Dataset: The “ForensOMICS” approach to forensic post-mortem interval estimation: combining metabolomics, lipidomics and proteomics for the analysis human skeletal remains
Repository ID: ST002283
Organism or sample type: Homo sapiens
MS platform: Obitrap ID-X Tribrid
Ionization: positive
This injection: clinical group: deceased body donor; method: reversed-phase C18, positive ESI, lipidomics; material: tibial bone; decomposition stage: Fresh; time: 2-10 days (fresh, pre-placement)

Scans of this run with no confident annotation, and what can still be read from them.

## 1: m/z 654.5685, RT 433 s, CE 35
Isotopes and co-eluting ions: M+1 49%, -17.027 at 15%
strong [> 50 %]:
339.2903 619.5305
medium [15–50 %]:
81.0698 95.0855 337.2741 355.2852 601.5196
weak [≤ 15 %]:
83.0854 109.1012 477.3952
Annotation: Best ion formula, uncertain: C39H76NO6+.
Assigned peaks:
  81.0698 C6H9+
  83.0854 C6H11+
  95.0855 C7H11+
  109.1012 C8H13+
  337.2741 C21H37O3+
  339.2903 C21H39O3+
  355.2852 C21H39O4+
  601.5196 C39H69O4+
  619.5305 C39H71O5+

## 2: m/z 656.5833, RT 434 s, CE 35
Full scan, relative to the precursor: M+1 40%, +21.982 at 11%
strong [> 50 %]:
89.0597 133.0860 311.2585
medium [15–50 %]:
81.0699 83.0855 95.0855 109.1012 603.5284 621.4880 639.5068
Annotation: Best ion formula, uncertain: C39H78NO6+.
Assigned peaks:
  81.0699 C6H9+
  83.0855 C6H11+
  95.0855 C7H11+
  109.1012 C8H13+
  311.2585 C19H35O3+

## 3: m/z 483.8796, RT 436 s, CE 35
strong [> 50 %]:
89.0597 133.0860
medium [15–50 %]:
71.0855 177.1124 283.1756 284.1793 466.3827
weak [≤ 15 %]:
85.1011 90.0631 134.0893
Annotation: By mass alone: 89.0597 C4H9O2+, 85.1011 C6H13+, 71.0855 C5H11+. Commonly read as 89.0597 (polyethylene glycol unit), though other structures fit. The spectrum may be mixed.

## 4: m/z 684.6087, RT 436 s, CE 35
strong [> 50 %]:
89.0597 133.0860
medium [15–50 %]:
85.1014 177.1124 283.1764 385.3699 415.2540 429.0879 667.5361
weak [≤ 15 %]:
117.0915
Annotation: By mass alone: 117.0915 C6H13O2+, 89.0597 C4H9O2+, 85.1014 C6H13+. Commonly read as 89.0597 (polyethylene glycol unit), though other structures fit. The spectrum may be mixed.

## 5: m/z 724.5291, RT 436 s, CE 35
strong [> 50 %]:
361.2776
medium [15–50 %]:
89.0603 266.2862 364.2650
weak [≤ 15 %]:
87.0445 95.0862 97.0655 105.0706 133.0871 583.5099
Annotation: A weak lead: PE O-36:5, C41H74NO7P, [M+H]+.
Assigned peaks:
  87.0445 C4H7O2+
  95.0862 C7H11+
  97.0655 C6H9O+
  105.0706 C8H9+
  361.2776 C26H35N+•
  364.2650 C25H34NO+
  583.5099 C39H67O3+

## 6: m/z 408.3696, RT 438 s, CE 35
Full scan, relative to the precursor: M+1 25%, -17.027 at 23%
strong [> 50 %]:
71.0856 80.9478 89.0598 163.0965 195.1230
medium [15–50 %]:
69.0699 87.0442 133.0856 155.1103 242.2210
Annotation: Best ion formula, uncertain: C22H50NO5+. This spectrum alone may not be enough to confirm it.
Candidates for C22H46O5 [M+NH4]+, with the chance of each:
  2-[2-[2-(2-tetradecoxyethoxy)ethoxy]ethoxy]ethanol, CCCCCCCCCCCCCCOCCOCCOCCOCCO (0.16)
  something else (0.84)
Assigned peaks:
  69.0699 C5H9+
  71.0856 C5H11+
  87.0442 C4H7O2+
  163.0965 C7H15O4+
  195.1230 C8H19O5+

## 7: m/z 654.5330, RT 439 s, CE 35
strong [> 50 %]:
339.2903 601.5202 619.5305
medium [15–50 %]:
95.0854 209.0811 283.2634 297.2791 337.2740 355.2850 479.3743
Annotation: By mass alone: 95.0854 C7H11+. The spectrum may be mixed.

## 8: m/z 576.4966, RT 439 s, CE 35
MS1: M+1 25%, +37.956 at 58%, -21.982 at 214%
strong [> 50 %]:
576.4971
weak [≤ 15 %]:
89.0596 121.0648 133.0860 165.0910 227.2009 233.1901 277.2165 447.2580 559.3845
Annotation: Probably Cer 34:1;O3, C34H67NO4, as [M+Na]+. This ion alone may not settle the call.
Assigned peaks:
  121.0648 C8H9O+
  165.0910 C10H13O2+
  227.2009 C14H27O2+
  233.1901 C16H25O+
  277.2165 C18H29O2+
  576.4971 C34H67NNaO4+ (precursor)

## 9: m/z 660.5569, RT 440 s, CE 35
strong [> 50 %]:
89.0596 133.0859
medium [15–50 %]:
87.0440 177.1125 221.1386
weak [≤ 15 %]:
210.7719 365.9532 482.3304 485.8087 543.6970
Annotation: Best ion formula, uncertain: C41H74NO5+. This ion alone may not settle the call. The spectrum may be mixed.
Assigned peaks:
  87.0440 C4H7O2+

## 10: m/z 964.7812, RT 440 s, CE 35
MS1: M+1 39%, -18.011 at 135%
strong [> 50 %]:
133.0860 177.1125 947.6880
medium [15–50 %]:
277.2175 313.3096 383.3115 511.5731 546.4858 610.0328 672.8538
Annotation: No annotation.

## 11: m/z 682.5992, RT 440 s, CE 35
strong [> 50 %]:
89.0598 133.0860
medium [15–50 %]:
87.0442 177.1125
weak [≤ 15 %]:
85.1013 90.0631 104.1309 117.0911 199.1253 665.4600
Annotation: Best ion formula, uncertain: C41H80NO6+. The spectrum may be mixed.
Assigned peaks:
  85.1013 C6H13+
  87.0442 C4H7O2+
  117.0911 C6H13O2+

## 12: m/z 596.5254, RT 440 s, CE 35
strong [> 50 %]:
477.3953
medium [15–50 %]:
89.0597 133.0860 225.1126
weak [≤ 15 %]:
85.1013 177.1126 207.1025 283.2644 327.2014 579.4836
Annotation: By mass alone: 89.0597 C4H9O2+, 85.1013 C6H13+. Commonly read as 89.0597 (polyethylene glycol unit), though other structures fit.

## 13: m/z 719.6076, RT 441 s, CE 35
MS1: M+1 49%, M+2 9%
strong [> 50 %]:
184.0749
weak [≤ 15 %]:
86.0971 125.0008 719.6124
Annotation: Ion C40H84N2O6P+, likely [M+H]+ of C40H83N2O6P; structure open.
Assigned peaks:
  86.0971 C5H12N+
  125.0008 C2H6O4P+
  184.0749 C12H10NO+
  719.6124 C40H84N2O6P+ (precursor)

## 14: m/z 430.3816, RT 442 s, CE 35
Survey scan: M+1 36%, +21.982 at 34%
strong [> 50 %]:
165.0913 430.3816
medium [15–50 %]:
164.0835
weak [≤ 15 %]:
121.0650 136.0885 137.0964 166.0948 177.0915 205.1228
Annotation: By mass alone: 165.0913 C10H13O2+. Candidate ion formulas, none certain: C25H53NO2P+, score 0.25. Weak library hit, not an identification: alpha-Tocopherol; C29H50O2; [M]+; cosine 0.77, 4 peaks.

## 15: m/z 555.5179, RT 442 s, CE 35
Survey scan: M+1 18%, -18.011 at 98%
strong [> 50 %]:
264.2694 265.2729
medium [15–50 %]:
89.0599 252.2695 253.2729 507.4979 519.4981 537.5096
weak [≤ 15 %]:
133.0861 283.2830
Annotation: The ion is C34H68NO4+. What was isolated is the M+1 isotope of that ion.

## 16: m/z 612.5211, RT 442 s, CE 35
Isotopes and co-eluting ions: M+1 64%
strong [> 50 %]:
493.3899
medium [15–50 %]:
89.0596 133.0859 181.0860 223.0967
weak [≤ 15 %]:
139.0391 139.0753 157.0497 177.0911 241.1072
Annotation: By mass alone: 157.0497 C7H9O4+, 139.0391 C7H7O3+, 89.0596 C4H9O2+. Commonly read as 89.0596 (polyethylene glycol unit), though other structures fit.

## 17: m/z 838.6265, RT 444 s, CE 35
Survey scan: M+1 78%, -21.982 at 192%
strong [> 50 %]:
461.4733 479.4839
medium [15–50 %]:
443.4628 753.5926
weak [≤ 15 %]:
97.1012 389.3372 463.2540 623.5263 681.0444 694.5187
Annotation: Best ion formula, uncertain: C44H88NO13+.
Candidates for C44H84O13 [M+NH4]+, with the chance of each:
  CCCCCCCCCCCCCCCC(O)C(CCCCCCCCCCCCCC)C(=O)OCC1OC(OC2OC(CO)C(O)C(O)C2O)C(O)C(O)C1O (0.40)
  something else (0.60)
Assigned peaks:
  97.1012 C7H13+
  443.4628 C32H59+
  461.4733 C32H61O+
  479.4839 C32H63O2+

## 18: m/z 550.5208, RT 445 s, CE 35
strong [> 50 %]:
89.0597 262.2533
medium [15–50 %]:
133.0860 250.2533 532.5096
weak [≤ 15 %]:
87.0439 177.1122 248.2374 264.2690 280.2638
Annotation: A weak lead: Cer 35:2;O2, C35H67NO3, [M+H]+. The spectrum may be mixed.
Assigned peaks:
  87.0439 C4H7O2+
  248.2374 C17H30N+
  250.2533 C17H32N+
  262.2533 C18H32N+
  264.2690 C18H34N+
  280.2638 C18H34NO+
  532.5096 C35H66NO2+

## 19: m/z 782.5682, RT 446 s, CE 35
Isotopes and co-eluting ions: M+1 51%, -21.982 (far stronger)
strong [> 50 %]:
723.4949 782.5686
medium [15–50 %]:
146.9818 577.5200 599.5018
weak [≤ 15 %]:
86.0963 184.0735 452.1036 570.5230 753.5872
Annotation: Probably PC 34:1, C42H82NO8P, as [M+Na]+.
Assigned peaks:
  86.0963 C5H12N+
  146.9818 C2H5NaO4P+
  577.5200 C37H69O4+
  723.4949 C39H73NaO8P+
  782.5686 C42H82NNaO8P+ (precursor)

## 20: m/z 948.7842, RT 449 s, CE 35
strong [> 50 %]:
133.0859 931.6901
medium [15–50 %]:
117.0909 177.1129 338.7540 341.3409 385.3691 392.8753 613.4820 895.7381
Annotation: By mass alone: 117.0909 C6H13O2+. The spectrum may be mixed.

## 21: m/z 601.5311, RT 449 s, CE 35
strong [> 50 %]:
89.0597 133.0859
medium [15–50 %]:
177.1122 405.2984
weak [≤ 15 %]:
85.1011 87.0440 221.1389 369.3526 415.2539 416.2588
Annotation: By mass alone: 89.0597 C4H9O2+, 87.0440 C4H7O2+, 85.1011 C6H13+. Commonly read as 89.0597 (polyethylene glycol unit), though other structures fit. The spectrum may be mixed.

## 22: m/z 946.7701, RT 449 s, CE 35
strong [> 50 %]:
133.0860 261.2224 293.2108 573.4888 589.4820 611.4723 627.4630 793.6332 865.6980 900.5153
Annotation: Best ion formula, uncertain: C57H104NO9+. This scan alone may not settle the call. The spectrum may be mixed.

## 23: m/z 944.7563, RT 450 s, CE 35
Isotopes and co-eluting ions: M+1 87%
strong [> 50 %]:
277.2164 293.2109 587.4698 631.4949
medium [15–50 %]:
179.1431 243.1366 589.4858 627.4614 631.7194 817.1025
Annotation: Best ion formula, uncertain: C57H102NO9+. This scan alone may not settle the call.

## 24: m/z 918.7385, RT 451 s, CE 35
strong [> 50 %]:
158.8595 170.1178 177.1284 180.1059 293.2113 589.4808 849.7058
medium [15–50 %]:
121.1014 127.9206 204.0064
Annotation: Best ion formula, uncertain: C55H100NO9+. This scan alone may not settle the call.
Assigned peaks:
  121.1014 C9H13+
  170.1178 C9H16NO2+
  177.1284 C12H17O+
  293.2113 C18H29O3+
  589.4808 C37H65O5+
  849.7058 C51H95NO8+•

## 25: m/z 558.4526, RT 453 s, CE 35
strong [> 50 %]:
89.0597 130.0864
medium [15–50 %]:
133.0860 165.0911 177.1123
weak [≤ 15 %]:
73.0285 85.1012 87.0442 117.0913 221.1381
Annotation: By mass alone: 130.0864 C6H12NO2+, 117.0913 C6H13O2+, 89.0597 C4H9O2+, 87.0442 C4H7O2+, 85.1012 C6H13+, 73.0285 C3H5O2+. Commonly read as 89.0597 (polyethylene glycol unit), though other structures fit. The spectrum may be mixed.

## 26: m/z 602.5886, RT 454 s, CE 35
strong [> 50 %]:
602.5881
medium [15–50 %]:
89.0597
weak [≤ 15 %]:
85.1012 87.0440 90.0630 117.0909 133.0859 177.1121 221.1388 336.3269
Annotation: By mass alone: 117.0909 C6H13O2+, 89.0597 C4H9O2+, 87.0440 C4H7O2+, 85.1012 C6H13+. Commonly read as 89.0597 (polyethylene glycol unit), though other structures fit. The spectrum may be mixed.

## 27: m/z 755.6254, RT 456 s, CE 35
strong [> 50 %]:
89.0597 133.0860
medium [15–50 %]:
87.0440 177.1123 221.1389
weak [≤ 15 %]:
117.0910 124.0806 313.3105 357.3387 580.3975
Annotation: Best ion formula, uncertain: C44H84NO8+. What was isolated is the M+1 isotope of that ion.

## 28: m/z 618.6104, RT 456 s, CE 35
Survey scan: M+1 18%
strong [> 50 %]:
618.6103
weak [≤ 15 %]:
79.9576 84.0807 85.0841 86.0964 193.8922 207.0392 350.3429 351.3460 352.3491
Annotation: Best ion formula, uncertain: C41H78NO2+. What was isolated is the M+2 isotope of that ion.

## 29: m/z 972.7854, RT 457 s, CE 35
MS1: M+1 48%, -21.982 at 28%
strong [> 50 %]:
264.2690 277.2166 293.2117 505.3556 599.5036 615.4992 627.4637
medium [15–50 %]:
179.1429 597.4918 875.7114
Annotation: Not annotated.

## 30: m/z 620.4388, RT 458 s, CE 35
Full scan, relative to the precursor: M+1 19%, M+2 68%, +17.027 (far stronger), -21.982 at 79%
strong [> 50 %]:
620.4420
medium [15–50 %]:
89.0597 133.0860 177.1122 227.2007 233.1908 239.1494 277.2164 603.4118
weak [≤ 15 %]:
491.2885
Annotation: Mass differences fit NH3 to 603.4118. By mass alone: 89.0597 C4H9O2+. Commonly read as 89.0597 (polyethylene glycol unit), though other structures fit.

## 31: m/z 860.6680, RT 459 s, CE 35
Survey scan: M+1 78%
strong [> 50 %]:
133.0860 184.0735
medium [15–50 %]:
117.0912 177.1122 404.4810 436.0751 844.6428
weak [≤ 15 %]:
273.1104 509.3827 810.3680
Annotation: By mass alone: 117.0912 C6H13O2+.

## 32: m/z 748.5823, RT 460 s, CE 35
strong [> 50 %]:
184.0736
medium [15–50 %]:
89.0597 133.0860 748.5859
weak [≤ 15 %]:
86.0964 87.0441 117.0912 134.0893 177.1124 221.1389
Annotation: By mass alone: 89.0597 C4H9O2+, 87.0441 C4H7O2+, 86.0964 C5H12N+. Commonly read as 89.0597 (polyethylene glycol unit), though other structures fit. The spectrum may be mixed.

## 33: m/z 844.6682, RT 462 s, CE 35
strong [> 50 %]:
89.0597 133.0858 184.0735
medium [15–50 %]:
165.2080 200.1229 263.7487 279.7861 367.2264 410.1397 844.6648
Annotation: By mass alone: 89.0597 C4H9O2+. Commonly read as 89.0597 (polyethylene glycol unit), though other structures fit.

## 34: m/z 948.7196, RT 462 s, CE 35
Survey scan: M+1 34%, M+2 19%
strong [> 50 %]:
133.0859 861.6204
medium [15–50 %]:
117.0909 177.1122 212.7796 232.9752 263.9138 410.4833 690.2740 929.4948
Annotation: By mass alone: 117.0909 C6H13O2+.
